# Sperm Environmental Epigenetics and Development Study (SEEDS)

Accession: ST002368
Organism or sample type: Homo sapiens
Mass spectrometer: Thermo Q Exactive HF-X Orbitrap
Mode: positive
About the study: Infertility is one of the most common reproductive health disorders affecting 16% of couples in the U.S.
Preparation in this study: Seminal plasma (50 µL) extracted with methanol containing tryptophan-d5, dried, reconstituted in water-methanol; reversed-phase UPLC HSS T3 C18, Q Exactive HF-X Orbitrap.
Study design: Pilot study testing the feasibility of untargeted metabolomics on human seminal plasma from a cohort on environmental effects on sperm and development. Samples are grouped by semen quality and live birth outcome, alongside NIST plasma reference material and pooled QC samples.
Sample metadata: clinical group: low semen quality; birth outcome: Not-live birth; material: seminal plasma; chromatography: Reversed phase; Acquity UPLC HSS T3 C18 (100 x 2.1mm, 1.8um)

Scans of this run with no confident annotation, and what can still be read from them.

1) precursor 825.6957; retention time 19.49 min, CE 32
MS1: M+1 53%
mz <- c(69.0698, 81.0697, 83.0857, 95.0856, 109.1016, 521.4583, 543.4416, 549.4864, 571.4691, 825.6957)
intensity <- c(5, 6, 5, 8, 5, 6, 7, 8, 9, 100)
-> Best ion formula, uncertain: C51H94NaO6+.
Peak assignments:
- 69.0698 C5H9+
- 81.0697 C6H9+
- 83.0857 C6H11+
- 95.0856 C7H11+
- 109.1016 C8H13+
- 521.4583 C33H61O4+
- 543.4416 C35H59O4+
- 571.4691 C35H64NaO4+
- 825.6957 precursor

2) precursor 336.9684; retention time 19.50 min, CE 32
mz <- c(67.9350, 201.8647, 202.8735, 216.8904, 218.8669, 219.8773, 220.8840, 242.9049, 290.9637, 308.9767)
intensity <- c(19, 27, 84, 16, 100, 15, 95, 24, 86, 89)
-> Reads as inorganic or metal-containing ion. Confidence 0.80. The spectrum may be mixed.

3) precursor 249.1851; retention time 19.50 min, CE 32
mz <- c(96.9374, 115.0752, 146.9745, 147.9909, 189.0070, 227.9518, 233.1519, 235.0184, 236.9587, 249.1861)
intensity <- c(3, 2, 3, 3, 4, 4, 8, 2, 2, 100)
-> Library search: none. Formula: undetermined. Fragments with one fitting formula: 115.0752 C6H11O2+. The spectrum may be mixed.

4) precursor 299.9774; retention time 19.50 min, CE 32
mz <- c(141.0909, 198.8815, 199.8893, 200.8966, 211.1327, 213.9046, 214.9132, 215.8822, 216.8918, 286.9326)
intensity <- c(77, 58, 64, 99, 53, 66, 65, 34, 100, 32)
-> Reads as inorganic or metal-containing ion. Confidence 0.80. The spectrum may be mixed.
